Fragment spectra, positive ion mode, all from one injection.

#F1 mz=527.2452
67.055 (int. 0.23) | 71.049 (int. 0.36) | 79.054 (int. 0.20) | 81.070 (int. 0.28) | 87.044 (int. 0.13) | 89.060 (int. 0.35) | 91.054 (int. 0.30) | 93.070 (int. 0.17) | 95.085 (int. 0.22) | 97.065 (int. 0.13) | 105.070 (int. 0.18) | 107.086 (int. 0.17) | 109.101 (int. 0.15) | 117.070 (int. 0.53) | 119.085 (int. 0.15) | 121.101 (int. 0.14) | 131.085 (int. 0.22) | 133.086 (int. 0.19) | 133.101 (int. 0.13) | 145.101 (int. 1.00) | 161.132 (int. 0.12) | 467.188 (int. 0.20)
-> By mass alone: 161.132 C12H17+, 145.101 C11H13+, 131.085 C10H11+, 121.101 C9H13+, 119.085 C9H11+, 117.070 C9H9+, 109.101 C8H13+, 107.086 C8H11+, 105.070 C8H9+, 97.065 C6H9O+, 95.085 C7H11+, 93.070 C7H9+, 91.054 C7H7+, 89.060 C4H9O2+, 87.044 C4H7O2+, 81.070 C6H9+, 79.054 C6H7+, 71.049 C4H7O+, 67.055 C5H7+. Commonly read as 91.054 (benzyl or tropylium), 89.060 (polyethylene glycol unit), though other structures fit. Candidate ion formulas, none certain: C24H40NaO11+ 0.30. It comes off at 287 s.

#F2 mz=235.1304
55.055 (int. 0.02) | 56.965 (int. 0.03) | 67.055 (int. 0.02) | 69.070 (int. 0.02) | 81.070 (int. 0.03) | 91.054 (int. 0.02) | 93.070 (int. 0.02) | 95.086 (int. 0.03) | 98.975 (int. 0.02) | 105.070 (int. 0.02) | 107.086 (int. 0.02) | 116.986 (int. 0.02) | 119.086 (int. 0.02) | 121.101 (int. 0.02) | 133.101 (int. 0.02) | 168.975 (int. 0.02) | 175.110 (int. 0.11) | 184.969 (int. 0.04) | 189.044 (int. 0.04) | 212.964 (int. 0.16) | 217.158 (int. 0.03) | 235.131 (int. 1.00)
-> Best ion formula, uncertain: C12H20NaO3+. It comes off at 283 s.

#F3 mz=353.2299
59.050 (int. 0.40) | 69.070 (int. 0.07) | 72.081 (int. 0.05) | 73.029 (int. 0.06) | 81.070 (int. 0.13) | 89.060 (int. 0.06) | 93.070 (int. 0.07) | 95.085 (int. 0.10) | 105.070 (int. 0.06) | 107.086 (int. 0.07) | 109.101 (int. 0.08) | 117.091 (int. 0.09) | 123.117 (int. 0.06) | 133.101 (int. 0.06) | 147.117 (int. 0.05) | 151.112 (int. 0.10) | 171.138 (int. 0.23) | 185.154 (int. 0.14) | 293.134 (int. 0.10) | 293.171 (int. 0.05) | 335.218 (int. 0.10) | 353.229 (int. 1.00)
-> Ion C18H34NaO5+, likely [M+Na]+ of C18H34O5; structure open. It comes off at 287 s.
Annotated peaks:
- 59.050 = C3H7O+
- 69.070 = C5H9+
- 73.029 = C3H5O2+
- 81.070 = C6H9+
- 93.070 = C7H9+
- 95.085 = C7H11+
- 105.070 = C8H9+
- 107.086 = C8H11+
- 109.101 = C8H13+
- 117.091 = C6H13O2+
- 123.117 = C9H15+
- 147.117 = C11H15+
- 151.112 = C10H15O+
- 171.138 = C10H19O2+
- 185.154 = C11H21O2+
- 335.218 = C18H32NaO4+ loss of H2O
- 353.229 = C18H34NaO5+ precursor

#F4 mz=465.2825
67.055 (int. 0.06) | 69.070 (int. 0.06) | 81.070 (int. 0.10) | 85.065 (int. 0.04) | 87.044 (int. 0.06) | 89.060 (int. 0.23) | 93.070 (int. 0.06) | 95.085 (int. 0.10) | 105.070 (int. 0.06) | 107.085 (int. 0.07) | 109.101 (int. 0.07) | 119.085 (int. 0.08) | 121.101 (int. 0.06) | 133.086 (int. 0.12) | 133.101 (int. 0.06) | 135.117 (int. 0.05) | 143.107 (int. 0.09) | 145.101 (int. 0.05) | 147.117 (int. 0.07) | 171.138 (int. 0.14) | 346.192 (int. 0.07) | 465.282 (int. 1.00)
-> Best ion formula, uncertain: C24H42NaO7+. This ion alone may not settle the call. It comes off at 287 s.
Annotated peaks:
- 67.055 = C5H7+
- 69.070 = C5H9+
- 81.070 = C6H9+
- 85.065 = C5H9O+
- 87.044 = C4H7O2+
- 93.070 = C7H9+
- 95.085 = C7H11+
- 105.070 = C8H9+
- 107.085 = C8H11+
- 109.101 = C8H13+
- 119.085 = C9H11+
- 121.101 = C9H13+
- 135.117 = C10H15+
- 143.107 = C8H15O2+
- 145.101 = C11H13+
- 147.117 = C11H15+
- 171.138 = C10H19O2+
- 465.282 = C24H42NaO7+ precursor

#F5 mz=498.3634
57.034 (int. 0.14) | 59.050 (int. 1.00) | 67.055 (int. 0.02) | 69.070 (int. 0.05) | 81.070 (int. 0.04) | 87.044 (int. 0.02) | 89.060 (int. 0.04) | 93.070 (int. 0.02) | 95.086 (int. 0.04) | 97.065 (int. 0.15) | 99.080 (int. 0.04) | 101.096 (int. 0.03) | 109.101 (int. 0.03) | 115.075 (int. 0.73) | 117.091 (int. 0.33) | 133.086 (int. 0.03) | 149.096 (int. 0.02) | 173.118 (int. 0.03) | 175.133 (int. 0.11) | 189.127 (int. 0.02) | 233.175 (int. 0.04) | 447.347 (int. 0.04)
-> Ion C24H52NO9+, likely [M+NH4]+ of C24H48O9; structure open. Likely class: Organooxygen compounds. It comes off at 280 s.
Annotated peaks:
- 57.034 = C3H5O+
- 59.050 = C3H7O+
- 69.070 = C5H9+
- 81.070 = C6H9+
- 97.065 = C6H9O+
- 99.080 = C6H11O+
- 115.075 = C6H11O2+
- 117.091 = C6H13O2+
- 175.133 = C9H19O3+

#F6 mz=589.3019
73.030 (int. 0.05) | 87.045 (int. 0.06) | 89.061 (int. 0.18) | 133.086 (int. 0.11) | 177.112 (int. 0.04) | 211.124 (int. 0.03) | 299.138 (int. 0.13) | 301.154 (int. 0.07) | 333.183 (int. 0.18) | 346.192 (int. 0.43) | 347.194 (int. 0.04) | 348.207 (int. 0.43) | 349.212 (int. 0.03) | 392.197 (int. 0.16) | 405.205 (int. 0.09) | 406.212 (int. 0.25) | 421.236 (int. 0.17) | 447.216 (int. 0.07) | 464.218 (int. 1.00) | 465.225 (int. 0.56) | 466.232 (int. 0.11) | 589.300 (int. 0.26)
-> Ion C33H41N4O6+, likely [M+H]+ of C33H40N4O6; structure open. Likely class: Tetrapyrroles and derivatives. It comes off at 281 s.
Chance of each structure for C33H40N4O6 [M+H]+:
- CC=C1C(=CC2=NC(=Cc3[nH]c(CC4NC(=O)C(CC)=C4C)c(C)c3CCC(=O)O)C(CCC(=O)O)=C2C)NC(=O)C1C (in silico) (10%)
- none of these (90%)
Annotated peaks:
- 299.138 = C17H19N2O3+
- 301.154 = C17H21N2O3+
- 346.192 = C22H24N3O+
- 348.207 = C22H26N3O+
- 392.197 = C23H26N3O3+
- 406.212 = C24H28N3O3+
- 447.216 = C28H31O5+
- 464.218 = C26H30N3O5+
- 466.232 = C26H32N3O5+
- 589.300 = C33H41N4O6+ precursor

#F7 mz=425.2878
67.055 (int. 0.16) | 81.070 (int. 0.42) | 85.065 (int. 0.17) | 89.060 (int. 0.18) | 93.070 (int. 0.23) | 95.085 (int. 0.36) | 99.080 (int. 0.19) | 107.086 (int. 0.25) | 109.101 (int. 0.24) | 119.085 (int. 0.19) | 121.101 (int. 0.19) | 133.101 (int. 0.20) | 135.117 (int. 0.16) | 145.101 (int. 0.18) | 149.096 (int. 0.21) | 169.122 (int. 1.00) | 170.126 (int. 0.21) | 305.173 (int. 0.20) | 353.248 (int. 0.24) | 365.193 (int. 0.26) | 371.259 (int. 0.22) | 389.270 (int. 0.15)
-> Best ion formula, uncertain: C24H41O6+. It comes off at 288 s.
Annotated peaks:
- 67.055 = C5H7+
- 81.070 = C6H9+
- 85.065 = C5H9O+
- 93.070 = C7H9+
- 95.085 = C7H11+
- 99.080 = C6H11O+
- 107.086 = C8H11+
- 109.101 = C8H13+
- 119.085 = C9H11+
- 121.101 = C9H13+
- 135.117 = C10H15+
- 145.101 = C11H13+
- 149.096 = C10H13O+
- 169.122 = C10H17O2+
- 353.248 = C24H33O2+ loss of H8O4
- 371.259 = C24H35O3+ loss of 3 H2O
- 389.270 = C24H37O4+ loss of 2 H2O

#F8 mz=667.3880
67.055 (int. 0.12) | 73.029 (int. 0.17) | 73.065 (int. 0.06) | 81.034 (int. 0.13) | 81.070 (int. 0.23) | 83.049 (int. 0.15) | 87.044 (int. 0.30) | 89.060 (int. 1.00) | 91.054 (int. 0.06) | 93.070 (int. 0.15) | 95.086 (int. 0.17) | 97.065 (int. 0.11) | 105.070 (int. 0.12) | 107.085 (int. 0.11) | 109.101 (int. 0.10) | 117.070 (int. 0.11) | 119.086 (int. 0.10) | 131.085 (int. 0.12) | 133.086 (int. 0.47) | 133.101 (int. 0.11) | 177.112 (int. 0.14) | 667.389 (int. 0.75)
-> [M+Na]+ of C30H60O14; best candidate, uncertain: CCCCCC(=O)OCCOCCOCCOCCOCCOCCOCCOCCOCCOCCOCCOCCO. This ion alone may not settle the call. It comes off at 279 s.
Annotated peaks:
- 67.055 = C5H7+
- 73.029 = C3H5O2+
- 73.065 = C4H9O+
- 81.034 = C5H5O+
- 81.070 = C6H9+
- 83.049 = C5H7O+
- 87.044 = C4H7O2+
- 89.060 = C4H9O2+
- 91.054 = C7H7+
- 93.070 = C7H9+
- 95.086 = C7H11+
- 97.065 = C6H9O+
- 105.070 = C8H9+
- 107.085 = C8H11+
- 109.101 = C8H13+
- 117.070 = C9H9+
- 119.086 = C9H11+
- 131.085 = C10H11+
- 177.112 = C8H17O4+
- 667.389 = C30H60NaO14+ precursor

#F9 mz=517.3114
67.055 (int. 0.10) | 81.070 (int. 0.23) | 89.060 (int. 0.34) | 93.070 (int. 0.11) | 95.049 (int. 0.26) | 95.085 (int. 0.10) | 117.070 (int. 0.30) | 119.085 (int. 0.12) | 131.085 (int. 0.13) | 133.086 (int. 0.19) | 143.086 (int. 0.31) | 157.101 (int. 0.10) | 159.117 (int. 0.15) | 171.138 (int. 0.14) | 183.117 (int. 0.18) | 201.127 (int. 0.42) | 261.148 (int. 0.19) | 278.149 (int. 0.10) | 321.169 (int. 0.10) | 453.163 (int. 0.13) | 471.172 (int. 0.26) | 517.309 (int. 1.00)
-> Candidate ion formulas, none certain: C25H45N2O9+ 0.66; C28H46NaO7+ 0.13. Top candidate: [M+H]+ of C25H44N2O9. If C25H45N2O9+: fragments: 261.148 C16H21O3+, 201.127 C14H17O+, 183.117 C14H15+, 171.138 C10H19O2+, 159.117 C12H15+, 157.101 C12H13+, 143.086 C11H11+, 131.085 C10H11+, 119.085 C9H11+, 117.070 C9H9+, 95.085 C7H11+, 95.049 C6H7O+, 93.070 C7H9+, 89.060 C4H9O2+, 81.070 C6H9+, 67.055 C5H7+. It comes off at 286 s.

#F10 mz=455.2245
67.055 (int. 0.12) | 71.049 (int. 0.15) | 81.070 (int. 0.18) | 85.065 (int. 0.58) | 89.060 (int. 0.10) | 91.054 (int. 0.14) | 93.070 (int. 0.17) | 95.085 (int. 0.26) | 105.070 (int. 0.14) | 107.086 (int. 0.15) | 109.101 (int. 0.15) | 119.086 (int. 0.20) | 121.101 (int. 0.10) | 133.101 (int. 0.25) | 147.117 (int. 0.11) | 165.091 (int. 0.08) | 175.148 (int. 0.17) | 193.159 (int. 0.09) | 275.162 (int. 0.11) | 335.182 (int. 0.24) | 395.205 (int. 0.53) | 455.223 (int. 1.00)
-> Ion C21H36NaO9+, likely [M+Na]+ of C21H36O9; structure open. It comes off at 285 s.
Annotated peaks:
- 67.055 = C5H7+
- 71.049 = C4H7O+
- 81.070 = C6H9+
- 85.065 = C5H9O+
- 89.060 = C4H9O2+
- 91.054 = C7H7+
- 93.070 = C7H9+
- 95.085 = C7H11+
- 105.070 = C8H9+
- 107.086 = C8H11+
- 109.101 = C8H13+
- 119.086 = C9H11+
- 121.101 = C9H13+
- 147.117 = C11H15+
- 165.091 = C10H13O2+
- 175.148 = C13H19+
- 193.159 = C13H21O+
- 275.162 = C15H24NaO3+
- 335.182 = C17H28NaO5+
- 395.205 = C19H32NaO7+ loss of C2H4O2
- 455.223 = C21H36NaO9+ precursor

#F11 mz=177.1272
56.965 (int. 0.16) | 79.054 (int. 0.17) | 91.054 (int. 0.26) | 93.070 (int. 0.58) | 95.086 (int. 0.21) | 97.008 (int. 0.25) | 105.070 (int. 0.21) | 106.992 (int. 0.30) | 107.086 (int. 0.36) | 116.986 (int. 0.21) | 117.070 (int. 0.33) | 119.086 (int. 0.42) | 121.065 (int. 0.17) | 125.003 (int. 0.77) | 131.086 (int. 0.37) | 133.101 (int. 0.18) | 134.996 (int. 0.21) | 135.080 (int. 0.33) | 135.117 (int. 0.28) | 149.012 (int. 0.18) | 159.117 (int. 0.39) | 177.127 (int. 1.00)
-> The ion is C12H17O+. It comes off at 288 s.
Annotated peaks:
- 79.054 = C6H7+ loss of C6H10O
- 91.054 = C7H7+ loss of C5H10O
- 93.070 = C7H9+ loss of C5H8O
- 95.086 = C7H11+ loss of C5H6O
- 105.070 = C8H9+ loss of C4H8O
- 107.086 = C8H11+ loss of C4H6O
- 117.070 = C9H9+ loss of C3H8O
- 119.086 = C9H11+ loss of C3H6O
- 121.065 = C8H9O+ loss of C4H8
- 131.086 = C10H11+ loss of C2H6O
- 135.080 = C9H11O+ loss of C3H6
- 135.117 = C10H15+ loss of C2H2O
- 159.117 = C12H15+ loss of H2O
- 177.127 = C12H17O+ precursor

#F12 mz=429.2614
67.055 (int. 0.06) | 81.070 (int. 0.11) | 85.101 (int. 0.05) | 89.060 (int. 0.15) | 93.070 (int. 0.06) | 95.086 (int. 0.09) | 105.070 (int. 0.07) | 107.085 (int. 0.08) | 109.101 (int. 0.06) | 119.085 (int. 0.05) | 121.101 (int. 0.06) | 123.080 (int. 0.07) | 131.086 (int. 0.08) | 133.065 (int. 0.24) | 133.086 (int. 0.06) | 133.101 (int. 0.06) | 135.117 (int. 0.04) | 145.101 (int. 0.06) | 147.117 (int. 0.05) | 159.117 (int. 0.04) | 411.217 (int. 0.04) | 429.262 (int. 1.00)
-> By mass alone: 159.117 C12H15+, 147.117 C11H15+, 145.101 C11H13+, 135.117 C10H15+, 131.086 C10H11+, 123.080 C8H11O+, 121.101 C9H13+, 119.085 C9H11+, 109.101 C8H13+, 107.085 C8H11+, 105.070 C8H9+, 95.086 C7H11+, 93.070 C7H9+, 89.060 C4H9O2+, 85.101 C6H13+, 81.070 C6H9+, 67.055 C5H7+. Commonly read as 89.060 (polyethylene glycol unit), though other structures fit. It comes off at 278 s.

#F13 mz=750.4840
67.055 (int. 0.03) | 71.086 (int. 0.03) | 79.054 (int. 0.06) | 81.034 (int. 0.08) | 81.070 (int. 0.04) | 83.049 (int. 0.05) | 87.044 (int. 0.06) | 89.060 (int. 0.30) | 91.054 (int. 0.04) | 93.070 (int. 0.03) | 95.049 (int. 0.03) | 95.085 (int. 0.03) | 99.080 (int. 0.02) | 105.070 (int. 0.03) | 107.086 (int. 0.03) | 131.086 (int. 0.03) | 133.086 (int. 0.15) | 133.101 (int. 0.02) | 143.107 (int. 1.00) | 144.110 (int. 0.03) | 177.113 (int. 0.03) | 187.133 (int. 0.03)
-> Ion C34H72NO16+, likely [M+NH4]+ of C34H68O16; structure open. It comes off at 282 s.
Chance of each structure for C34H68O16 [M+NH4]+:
- CCCCCC(=O)OCCOCCOCCOCCOCCOCCOCCOCCOCCOCCOCCOCCOCCOCCO (in silico) (20%)
- none of these (80%)
Annotated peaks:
- 79.054 = C6H7+
- 81.034 = C5H5O+
- 83.049 = C5H7O+
- 87.044 = C4H7O2+
- 89.060 = C4H9O2+
- 143.107 = C8H15O2+

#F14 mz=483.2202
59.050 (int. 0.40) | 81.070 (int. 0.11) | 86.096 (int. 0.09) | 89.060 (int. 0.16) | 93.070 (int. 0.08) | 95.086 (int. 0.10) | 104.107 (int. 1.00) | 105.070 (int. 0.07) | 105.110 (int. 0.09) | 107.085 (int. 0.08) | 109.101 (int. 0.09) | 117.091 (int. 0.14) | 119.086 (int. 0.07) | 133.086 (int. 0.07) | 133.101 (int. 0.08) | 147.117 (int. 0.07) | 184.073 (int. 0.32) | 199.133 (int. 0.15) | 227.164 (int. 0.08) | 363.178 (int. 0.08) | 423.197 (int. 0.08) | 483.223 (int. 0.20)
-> By mass alone: 147.117 C11H15+, 119.086 C9H11+, 117.091 C6H13O2+, 109.101 C8H13+, 107.085 C8H11+, 105.070 C8H9+, 104.107 C5H14NO+, 95.086 C7H11+, 93.070 C7H9+, 89.060 C4H9O2+, 86.096 C5H12N+, 81.070 C6H9+, 59.050 C3H7O+. Commonly read as 104.107 (choline), 89.060 (polyethylene glycol unit), though other structures fit. It comes off at 279 s.

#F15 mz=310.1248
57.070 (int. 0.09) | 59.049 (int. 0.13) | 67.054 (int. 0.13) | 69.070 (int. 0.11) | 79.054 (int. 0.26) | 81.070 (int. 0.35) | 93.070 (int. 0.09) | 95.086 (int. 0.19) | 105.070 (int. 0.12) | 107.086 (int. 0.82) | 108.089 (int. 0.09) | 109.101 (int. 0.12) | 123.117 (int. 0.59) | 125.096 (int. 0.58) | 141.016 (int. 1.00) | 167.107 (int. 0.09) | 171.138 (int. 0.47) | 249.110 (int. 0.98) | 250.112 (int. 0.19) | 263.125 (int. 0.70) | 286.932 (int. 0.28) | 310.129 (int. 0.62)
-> By mass alone: 125.096 C8H13O+, 123.117 C9H15+, 109.101 C8H13+, 107.086 C8H11+, 105.070 C8H9+, 95.086 C7H11+, 93.070 C7H9+, 81.070 C6H9+, 79.054 C6H7+, 69.070 C5H9+, 67.054 C5H7+, 59.049 C3H7O+, 57.070 C4H9+. It comes off at 282 s.

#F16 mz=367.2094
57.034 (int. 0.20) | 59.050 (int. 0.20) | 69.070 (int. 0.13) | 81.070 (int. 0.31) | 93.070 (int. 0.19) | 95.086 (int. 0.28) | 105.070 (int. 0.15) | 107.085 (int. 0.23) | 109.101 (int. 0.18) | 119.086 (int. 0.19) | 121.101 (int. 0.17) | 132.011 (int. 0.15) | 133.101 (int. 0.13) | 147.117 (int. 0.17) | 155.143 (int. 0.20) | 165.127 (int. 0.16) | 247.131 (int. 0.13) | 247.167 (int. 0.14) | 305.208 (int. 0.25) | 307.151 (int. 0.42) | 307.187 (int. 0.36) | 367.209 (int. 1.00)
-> Ion C18H32NaO6+, likely [M+Na]+ of C18H32O6; structure open. It comes off at 287 s.
Annotated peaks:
- 57.034 = C3H5O+
- 59.050 = C3H7O+
- 69.070 = C5H9+
- 81.070 = C6H9+
- 93.070 = C7H9+
- 95.086 = C7H11+
- 105.070 = C8H9+
- 107.085 = C8H11+
- 109.101 = C8H13+
- 119.086 = C9H11+
- 121.101 = C9H13+
- 147.117 = C11H15+
- 155.143 = C10H19O+
- 165.127 = C11H17O+
- 247.131 = C13H20NaO3+
- 247.167 = C14H24NaO2+
- 305.208 = C17H30NaO3+ loss of CH2O3
- 307.151 = C15H24NaO5+ loss of C3H8O
- 307.187 = C16H28NaO4+ loss of C2H4O2
- 367.209 = C18H32NaO6+ precursor

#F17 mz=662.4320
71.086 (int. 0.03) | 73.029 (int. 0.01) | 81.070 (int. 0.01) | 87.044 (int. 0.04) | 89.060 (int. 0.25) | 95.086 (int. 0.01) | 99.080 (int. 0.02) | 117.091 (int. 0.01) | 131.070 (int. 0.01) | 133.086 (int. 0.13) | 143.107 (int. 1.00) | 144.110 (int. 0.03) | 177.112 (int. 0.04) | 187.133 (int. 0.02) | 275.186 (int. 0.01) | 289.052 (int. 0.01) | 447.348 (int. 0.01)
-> [M+NH4]+ of C30H60O14, probably CCCCCC(=O)OCCOCCOCCOCCOCCOCCOCCOCCOCCOCCOCCOCCO. Likely class: Fatty Acyls. It comes off at 278 s.
Chance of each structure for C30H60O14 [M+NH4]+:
- CCCCCC(=O)OCCOCCOCCOCCOCCOCCOCCOCCOCCOCCOCCOCCO (74%)
- none of these (26%)
Annotated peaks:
- 89.060 = C4H9O2+
- 143.107 = C8H15O2+

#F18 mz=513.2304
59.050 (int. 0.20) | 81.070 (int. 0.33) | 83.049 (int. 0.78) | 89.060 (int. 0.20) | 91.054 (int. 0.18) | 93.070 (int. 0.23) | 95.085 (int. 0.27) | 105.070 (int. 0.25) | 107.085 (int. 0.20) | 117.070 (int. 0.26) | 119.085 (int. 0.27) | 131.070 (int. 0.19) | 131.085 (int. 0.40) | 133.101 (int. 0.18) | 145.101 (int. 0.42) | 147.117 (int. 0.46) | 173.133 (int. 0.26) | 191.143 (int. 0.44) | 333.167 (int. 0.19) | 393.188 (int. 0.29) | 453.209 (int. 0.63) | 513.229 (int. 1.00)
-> Ion C23H38NaO11+, likely [M+Na]+ of C23H38O11; structure open. This ion alone may not settle the call. It comes off at 279 s.
Annotated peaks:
- 59.050 = C3H7O+
- 81.070 = C6H9+
- 83.049 = C5H7O+
- 89.060 = C4H9O2+
- 91.054 = C7H7+
- 93.070 = C7H9+
- 95.085 = C7H11+
- 105.070 = C8H9+
- 107.085 = C8H11+
- 117.070 = C9H9+
- 119.085 = C9H11+
- 131.070 = C6H11O3+
- 131.085 = C10H11+
- 145.101 = C11H13+
- 147.117 = C11H15+
- 173.133 = C13H17+
- 191.143 = C13H19O+
- 333.167 = C17H26NaO5+
- 393.188 = C19H30NaO7+
- 453.209 = C21H34NaO9+ loss of C2H4O2
- 513.229 = C23H38NaO11+ precursor

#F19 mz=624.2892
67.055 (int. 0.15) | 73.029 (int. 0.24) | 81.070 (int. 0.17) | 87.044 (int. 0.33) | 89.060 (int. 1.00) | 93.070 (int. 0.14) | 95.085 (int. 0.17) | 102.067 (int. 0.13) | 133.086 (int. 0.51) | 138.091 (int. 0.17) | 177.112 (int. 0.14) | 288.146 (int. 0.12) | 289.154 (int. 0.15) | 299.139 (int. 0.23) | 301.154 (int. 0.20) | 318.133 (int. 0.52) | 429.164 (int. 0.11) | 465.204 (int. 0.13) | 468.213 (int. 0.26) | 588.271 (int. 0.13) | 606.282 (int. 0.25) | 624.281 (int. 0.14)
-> By mass alone: 95.085 C7H11+, 93.070 C7H9+, 89.060 C4H9O2+, 87.044 C4H7O2+, 81.070 C6H9+, 73.029 C3H5O2+, 67.055 C5H7+. Commonly read as 89.060 (polyethylene glycol unit), though other structures fit. It comes off at 283 s.

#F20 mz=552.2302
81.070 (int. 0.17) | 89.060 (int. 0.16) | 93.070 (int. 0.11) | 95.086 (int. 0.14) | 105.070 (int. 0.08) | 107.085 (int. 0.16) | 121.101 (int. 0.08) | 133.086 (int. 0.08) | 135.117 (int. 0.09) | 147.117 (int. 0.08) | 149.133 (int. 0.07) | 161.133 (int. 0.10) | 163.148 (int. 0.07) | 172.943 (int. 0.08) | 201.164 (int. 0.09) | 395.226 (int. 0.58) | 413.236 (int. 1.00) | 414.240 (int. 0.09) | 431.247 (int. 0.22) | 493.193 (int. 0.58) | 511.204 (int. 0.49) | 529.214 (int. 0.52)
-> By mass alone: 163.148 C12H19+, 161.133 C12H17+, 149.133 C11H17+, 147.117 C11H15+, 135.117 C10H15+, 121.101 C9H13+, 107.085 C8H11+, 105.070 C8H9+, 95.086 C7H11+, 93.070 C7H9+, 89.060 C4H9O2+, 81.070 C6H9+. Commonly read as 89.060 (polyethylene glycol unit), though other structures fit. It comes off at 281 s.

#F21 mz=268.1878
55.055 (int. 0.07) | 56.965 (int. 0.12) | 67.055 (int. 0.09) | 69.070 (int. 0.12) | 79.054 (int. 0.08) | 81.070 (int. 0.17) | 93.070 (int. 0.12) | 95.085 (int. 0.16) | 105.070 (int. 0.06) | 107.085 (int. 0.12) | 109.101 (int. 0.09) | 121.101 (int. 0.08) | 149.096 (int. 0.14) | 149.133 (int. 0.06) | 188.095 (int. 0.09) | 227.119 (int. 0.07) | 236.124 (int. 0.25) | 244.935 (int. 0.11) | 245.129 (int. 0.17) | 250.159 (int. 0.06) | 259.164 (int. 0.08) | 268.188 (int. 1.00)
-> Ion C13H27NNaO3+, likely [M+Na]+ of C13H27NO3; structure open. This ion alone may not settle the call. It comes off at 285 s.
Annotated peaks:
- 55.055 = C4H7+
- 67.055 = C5H7+
- 69.070 = C5H9+
- 79.054 = C6H7+
- 81.070 = C6H9+
- 93.070 = C7H9+
- 95.085 = C7H11+
- 105.070 = C8H9+
- 107.085 = C8H11+
- 109.101 = C8H13+
- 121.101 = C9H13+
- 149.096 = C10H13O+
- 149.133 = C11H17+
- 268.188 = C13H27NNaO3+ precursor

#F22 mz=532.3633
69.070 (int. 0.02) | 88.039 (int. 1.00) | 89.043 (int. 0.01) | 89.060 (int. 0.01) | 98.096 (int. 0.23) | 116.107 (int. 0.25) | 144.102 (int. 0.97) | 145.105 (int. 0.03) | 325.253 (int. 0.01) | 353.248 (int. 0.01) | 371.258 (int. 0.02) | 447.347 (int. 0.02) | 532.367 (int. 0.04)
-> Candidate ion formulas, none certain: C31H50NO6+ 0.89. If C31H50NO6+: peaks explained: 144.102 C7H14NO2+, 116.107 C6H14NO+, 98.096 C6H12N+, 88.039 C3H6NO2+. It comes off at 282 s.

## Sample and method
Organism: Homo sapiens
Instrument: Q Exactive
Study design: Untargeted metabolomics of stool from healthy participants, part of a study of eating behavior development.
Clinical group: healthy
Extract: ethanol-water (9:1)
Method: C18 RP-UHPLC, Q Exactive, positive mode
Material: stool
Data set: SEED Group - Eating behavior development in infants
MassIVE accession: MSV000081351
